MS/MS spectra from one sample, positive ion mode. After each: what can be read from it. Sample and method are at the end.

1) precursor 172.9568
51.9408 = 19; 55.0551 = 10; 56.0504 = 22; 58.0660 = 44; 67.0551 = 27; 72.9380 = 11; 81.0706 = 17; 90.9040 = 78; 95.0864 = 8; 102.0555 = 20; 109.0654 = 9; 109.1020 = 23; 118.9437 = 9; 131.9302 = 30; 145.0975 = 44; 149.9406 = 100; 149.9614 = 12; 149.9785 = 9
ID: Reads as iron adduct ion (FeC4H6N2Cl+). Elutes at 1078 s.

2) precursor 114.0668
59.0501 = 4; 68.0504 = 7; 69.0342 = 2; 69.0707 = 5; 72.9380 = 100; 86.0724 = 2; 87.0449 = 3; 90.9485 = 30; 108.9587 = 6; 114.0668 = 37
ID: Best ion formula, uncertain: C4H8N3O+. Some main peaks are unassigned, so the spectrum may be mixed. Elutes at 1078 s.

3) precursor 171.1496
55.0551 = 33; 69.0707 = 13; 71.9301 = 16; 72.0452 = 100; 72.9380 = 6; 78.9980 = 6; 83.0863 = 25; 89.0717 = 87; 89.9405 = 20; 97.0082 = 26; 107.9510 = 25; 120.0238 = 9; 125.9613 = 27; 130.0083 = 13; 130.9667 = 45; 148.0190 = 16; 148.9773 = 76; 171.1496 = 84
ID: Assigned ions: 89.0717 C3H9N2O+, 83.0863 C6H11+, 72.0452 C3H6NO+, 55.0551 C4H7+. [M+H]+ of C9H18N2O; best candidate, uncertain: 3-Cyclohexyl-1,1-dimethylurea, CN(C)C(=O)NC1CCCCC1. Elutes at 1079 s.

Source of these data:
Sample origin: Mus musculus domesticus
Mass spectrometer: Q Exactive
Material: serum
Data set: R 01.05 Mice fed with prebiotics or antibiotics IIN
